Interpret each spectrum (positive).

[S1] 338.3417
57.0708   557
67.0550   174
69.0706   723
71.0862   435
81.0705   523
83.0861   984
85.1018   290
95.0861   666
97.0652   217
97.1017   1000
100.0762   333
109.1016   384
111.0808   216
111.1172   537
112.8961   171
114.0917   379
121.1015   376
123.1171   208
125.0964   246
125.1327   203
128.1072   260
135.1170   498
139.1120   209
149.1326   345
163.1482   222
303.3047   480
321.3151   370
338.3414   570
C22H44NO+; most likely C22H43NO as [M+H]+. No structure assigned. Class: Fatty Acyls. It comes off at 1207 s.
Assigned peaks: 57.0708 C4H9+; 67.0550 C5H7+; 69.0706 C5H9+; 71.0862 C5H11+; 81.0705 C6H9+; 83.0861 C6H11+; 85.1018 C6H13+; 95.0861 C7H11+; 97.0652 C6H9O+; 97.1017 C7H13+; 100.0762 C5H10NO+; 109.1016 C8H13+; 111.0808 C7H11O+; 111.1172 C8H15+; 114.0917 C6H12NO+; 121.1015 C9H13+; 123.1171 C9H15+; 125.0964 C8H13O+; 125.1327 C9H17+; 128.1072 C7H14NO+; 135.1170 C10H15+; 139.1120 C9H15O+ (loss of C13H29N); 149.1326 C11H17+ (loss of C11H27NO); 163.1482 C12H19+ (loss of C10H25NO); 303.3047 C22H39+ (loss of H2O + NH3); 338.3414 C22H44NO+ precursor

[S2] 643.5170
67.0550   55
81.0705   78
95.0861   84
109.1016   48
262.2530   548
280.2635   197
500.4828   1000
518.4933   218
C36H72N2O5P+; most likely C36H71N2O5P as [M+H]+. No structure assigned. Class: Sphingolipids. It comes off at 1217 s.
Structure candidates for C36H71N2O5P [M+H]+, most likely first: CCCCCCCCCC=CCCC=CC(O)C(COP(=O)(O)CCN)NC(=O)CCCCCCCCCCCCCCC: 0.46; not listed: 0.54
Assigned peaks: 67.0550 C5H7+; 81.0705 C6H9+; 95.0861 C7H11+; 109.1016 C8H13+; 262.2530 C18H32N+; 500.4828 C34H62NO+ (loss of C2H10NO4P); 518.4933 C34H64NO2+ (loss of C2H8NO3P)

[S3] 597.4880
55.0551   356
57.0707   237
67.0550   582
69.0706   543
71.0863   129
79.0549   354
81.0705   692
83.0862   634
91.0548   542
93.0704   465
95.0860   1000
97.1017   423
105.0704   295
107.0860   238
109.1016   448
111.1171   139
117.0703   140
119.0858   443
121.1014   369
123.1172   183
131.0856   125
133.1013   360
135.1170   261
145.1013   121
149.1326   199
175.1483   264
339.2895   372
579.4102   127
Ion formula probably C39H65O4+. It comes off at 1207 s.
Assigned peaks: 55.0551 C4H7+; 57.0707 C4H9+; 67.0550 C5H7+; 69.0706 C5H9+; 71.0863 C5H11+; 79.0549 C6H7+; 81.0705 C6H9+; 83.0862 C6H11+; 91.0548 C7H7+; 93.0704 C7H9+; 95.0860 C7H11+; 97.1017 C7H13+; 105.0704 C8H9+; 107.0860 C8H11+; 109.1016 C8H13+; 111.1171 C8H15+; 117.0703 C9H9+; 119.0858 C9H11+; 121.1014 C9H13+; 123.1172 C9H15+; 131.0856 C10H11+; 133.1013 C10H13+; 135.1170 C10H15+; 145.1013 C11H13+; 149.1326 C11H17+; 175.1483 C13H19+; 339.2895 C21H39O3+

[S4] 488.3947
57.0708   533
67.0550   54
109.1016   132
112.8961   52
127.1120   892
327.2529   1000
Ion formula probably C27H54NO6+. It comes off at 1197 s.
Assigned peaks: 57.0708 C4H9+; 67.0550 C5H7+; 109.1016 C8H13+; 127.1120 C8H15O+

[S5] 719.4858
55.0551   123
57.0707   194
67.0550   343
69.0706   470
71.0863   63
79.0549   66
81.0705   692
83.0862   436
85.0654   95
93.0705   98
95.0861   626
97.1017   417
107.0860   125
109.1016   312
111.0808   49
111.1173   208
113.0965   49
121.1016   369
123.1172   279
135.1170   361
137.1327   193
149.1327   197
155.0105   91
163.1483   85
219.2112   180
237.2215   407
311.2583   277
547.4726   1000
Ion formula probably C38H72O10P+. It comes off at 1187 s.
Assigned peaks: 55.0551 C4H7+; 57.0707 C4H9+; 67.0550 C5H7+; 69.0706 C5H9+; 71.0863 C5H11+; 79.0549 C6H7+; 81.0705 C6H9+; 83.0862 C6H11+; 85.0654 C5H9O+; 93.0705 C7H9+; 95.0861 C7H11+; 97.1017 C7H13+; 107.0860 C8H11+; 109.1016 C8H13+; 111.0808 C7H11O+; 111.1173 C8H15+; 113.0965 C7H13O+; 121.1016 C9H13+; 123.1172 C9H15+; 135.1170 C10H15+; 137.1327 C10H17+; 149.1327 C11H17+; 155.0105 C3H8O5P+; 163.1483 C12H19+; 219.2112 C16H27+; 237.2215 C16H29O+; 311.2583 C19H35O3+; 547.4726 C35H63O4+ (loss of C3H9O6P)

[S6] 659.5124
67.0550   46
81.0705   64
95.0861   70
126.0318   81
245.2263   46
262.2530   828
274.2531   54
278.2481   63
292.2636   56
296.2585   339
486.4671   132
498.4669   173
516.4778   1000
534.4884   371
Likely the lipid PE-Cer 34:2;O2 (C36H71N2O6P, [M+H]+). It comes off at 1187 s.
Assigned peaks: 67.0550 C5H7+; 81.0705 C6H9+; 95.0861 C7H11+; 126.0318 C2H9NO3P+; 245.2263 C18H29+; 262.2530 C18H32N+; 274.2531 C19H32N+; 278.2481 C18H32NO+; 292.2636 C19H34NO+; 486.4671 C33H60NO+ (loss of C3H12NO5P); 516.4778 C34H62NO2+ (loss of C2H10NO4P); 534.4884 C34H64NO3+ (loss of C2H8NO3P)

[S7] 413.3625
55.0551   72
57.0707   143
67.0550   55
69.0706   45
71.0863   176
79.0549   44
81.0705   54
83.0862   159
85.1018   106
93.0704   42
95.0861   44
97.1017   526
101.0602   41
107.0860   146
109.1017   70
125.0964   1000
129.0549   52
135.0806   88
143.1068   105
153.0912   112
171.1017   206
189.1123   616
Tentatively 1-O-heptyl 10-O-octyl decanedioate, CCCCCCCCOC(=O)CCCCCCCCC(=O)OCCCCCCC or a related isomer (C25H48O4, [M+H]+). It comes off at 1210 s.
Assigned peaks: 55.0551 C4H7+; 57.0707 C4H9+; 67.0550 C5H7+; 69.0706 C5H9+; 71.0863 C5H11+; 79.0549 C6H7+; 81.0705 C6H9+; 83.0862 C6H11+; 85.1018 C6H13+; 93.0704 C7H9+; 95.0861 C7H11+; 97.1017 C7H13+; 101.0602 C5H9O2+; 107.0860 C8H11+; 109.1017 C8H13+; 125.0964 C8H13O+; 129.0549 C6H9O3+; 135.0806 C9H11O+; 143.1068 C8H15O2+; 153.0912 C9H13O2+; 171.1017 C9H15O3+; 189.1123 C9H17O4+

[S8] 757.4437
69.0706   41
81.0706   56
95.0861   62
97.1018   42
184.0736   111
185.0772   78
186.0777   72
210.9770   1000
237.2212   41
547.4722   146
Ion formula probably C38H71KO10P+. It comes off at 1187 s.
Assigned peaks: 69.0706 C5H9+; 81.0706 C6H9+; 95.0861 C7H11+; 97.1018 C7H13+; 184.0736 C9H12O4+•; 210.9770 C3H9KO6P+; 237.2212 C16H29O+; 547.4722 C35H63O4+

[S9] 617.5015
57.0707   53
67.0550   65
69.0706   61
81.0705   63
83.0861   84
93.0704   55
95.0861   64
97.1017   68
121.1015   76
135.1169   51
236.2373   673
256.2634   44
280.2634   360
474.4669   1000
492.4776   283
C34H70N2O5P+; most likely C34H69N2O5P as [M+H]+. No structure assigned. It comes off at 1197 s.

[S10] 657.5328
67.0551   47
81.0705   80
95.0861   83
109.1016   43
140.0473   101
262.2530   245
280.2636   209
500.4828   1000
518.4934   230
Fragments with one fitting formula: 95.0861 C7H11+, 81.0705 C6H9+. Ranked ion formulas (unconfirmed): C37H74N2O5P+ (score 0.21, explains 93%). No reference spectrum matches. It comes off at 1220 s.

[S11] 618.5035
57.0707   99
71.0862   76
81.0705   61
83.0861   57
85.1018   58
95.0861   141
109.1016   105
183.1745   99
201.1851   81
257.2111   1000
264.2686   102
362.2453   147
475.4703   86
Fragments with one fitting formula: 109.1016 C8H13+, 95.0861 C7H11+, 85.1018 C6H13+, 83.0861 C6H11+, 81.0705 C6H9+, 71.0862 C5H11+. No formula scored well. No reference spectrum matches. It comes off at 1200 s.

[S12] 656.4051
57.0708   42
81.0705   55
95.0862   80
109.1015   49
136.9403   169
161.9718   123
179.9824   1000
A weak lead: PE O-28:2, C33H64NO7P, [M+K]+. Another ion of the same compound would help confirm this. It comes off at 1187 s.
Assigned peaks: 57.0708 C4H9+; 81.0705 C6H9+; 95.0862 C7H11+; 109.1015 C8H13+; 161.9718 C2H6KNO3P+; 179.9824 C2H8KNO4P+

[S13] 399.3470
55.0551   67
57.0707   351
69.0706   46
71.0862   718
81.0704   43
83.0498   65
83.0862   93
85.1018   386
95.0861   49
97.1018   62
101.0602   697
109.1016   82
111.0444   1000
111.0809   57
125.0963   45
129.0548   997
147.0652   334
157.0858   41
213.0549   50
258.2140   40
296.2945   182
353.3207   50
C24H47O4+; most likely C24H46O4 as [M+H]+. No structure assigned. Class: Fatty Acyls. It comes off at 1190 s.
Structure candidates for C24H46O4 [M+H]+, most likely first: bis(7-methyloctyl) hexanedioate, CC(C)CCCCCCOC(=O)CCCCC(=O)OCCCCCCC(C)C: 0.16; dinonyl hexanedioate, CCCCCCCCCOC(=O)CCCCC(=O)OCCCCCCCCC: 0.03; not listed: 0.81
Assigned peaks: 55.0551 C4H7+; 57.0707 C4H9+; 69.0706 C5H9+; 71.0862 C5H11+; 81.0704 C6H9+; 83.0498 C5H7O+; 83.0862 C6H11+; 85.1018 C6H13+; 95.0861 C7H11+; 97.1018 C7H13+; 101.0602 C5H9O2+; 109.1016 C8H13+; 111.0444 C6H7O2+; 111.0809 C7H11O+; 125.0963 C8H13O+; 129.0548 C6H9O3+; 147.0652 C6H11O4+; 157.0858 C8H13O3+

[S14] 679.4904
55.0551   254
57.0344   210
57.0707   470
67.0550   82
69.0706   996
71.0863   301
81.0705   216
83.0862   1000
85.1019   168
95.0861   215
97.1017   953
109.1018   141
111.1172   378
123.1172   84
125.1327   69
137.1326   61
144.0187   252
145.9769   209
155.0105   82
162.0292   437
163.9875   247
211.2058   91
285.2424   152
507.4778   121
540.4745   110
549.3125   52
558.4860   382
Ion formula probably C36H72O9P+. It comes off at 1220 s.
Assigned peaks: 55.0551 C4H7+; 57.0344 C3H5O+; 57.0707 C4H9+; 67.0550 C5H7+; 69.0706 C5H9+; 71.0863 C5H11+; 81.0705 C6H9+; 83.0862 C6H11+; 85.1019 C6H13+; 95.0861 C7H11+; 97.1017 C7H13+; 109.1018 C8H13+; 111.1172 C8H15+; 123.1172 C9H15+; 125.1327 C9H17+; 137.1326 C10H17+; 145.9769 C4H3O4P+•; 155.0105 C3H8O5P+; 211.2058 C14H27O+; 507.4778 C33H63O3+ (loss of C3H9O6P)

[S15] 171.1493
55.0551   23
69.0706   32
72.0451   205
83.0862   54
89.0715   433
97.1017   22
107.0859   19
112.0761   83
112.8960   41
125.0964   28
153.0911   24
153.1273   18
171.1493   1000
Tentatively 3-Cyclohexyl-1,1-dimethylurea, CN(C)C(=O)NC1CCCCC1 or a related isomer (C9H18N2O, [M+H]+). It comes off at 1184 s.
Structure candidates for C9H18N2O [M+H]+, most likely first: 3-Cyclohexyl-1,1-dimethylurea, CN(C)C(=O)NC1CCCCC1: 0.32; not listed: 0.68
Assigned peaks: 55.0551 C4H7+ (loss of C5H12N2O); 69.0706 C5H9+ (loss of C4H10N2O); 72.0451 C3H6NO+ (loss of C6H13N); 83.0862 C6H11+ (loss of C3H8N2O); 89.0715 C3H9N2O+ (loss of C6H10); 97.1017 C7H13+ (loss of C2H6N2O); 107.0859 C8H11+ (loss of CH8N2O); 112.0761 C6H10NO+ (loss of C3H9N); 125.0964 C8H13O+ (loss of CH6N2); 171.1493 C9H19N2O+ precursor

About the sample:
Species named by the depositors: Bathymodiolus antarcticus|1684310
Mass spectrometer: Q Exactive
Preparation in this study: Gill filament tissue extracts analysed by UPLC-MS/MS on a Q Exactive.
Sample: material: gill filament
Dataset: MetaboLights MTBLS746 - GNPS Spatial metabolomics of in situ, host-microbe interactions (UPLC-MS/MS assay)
